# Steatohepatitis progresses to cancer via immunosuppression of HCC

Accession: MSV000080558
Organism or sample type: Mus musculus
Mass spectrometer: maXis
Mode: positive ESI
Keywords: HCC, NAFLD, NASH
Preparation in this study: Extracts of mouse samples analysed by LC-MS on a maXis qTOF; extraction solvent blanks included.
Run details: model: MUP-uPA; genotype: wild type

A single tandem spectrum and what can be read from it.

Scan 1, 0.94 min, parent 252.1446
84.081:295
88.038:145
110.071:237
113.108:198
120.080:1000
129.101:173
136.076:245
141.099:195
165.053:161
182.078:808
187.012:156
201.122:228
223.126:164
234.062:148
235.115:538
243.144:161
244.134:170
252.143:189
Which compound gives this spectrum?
By mass alone: 113.108 C6H13N2+, 88.038 C3H6NO2+, 84.081 C5H10N+. Possible markers: 84.081 (lysine or pipecolate immonium). Formula candidates: C10H22NO6+ 0.18. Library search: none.
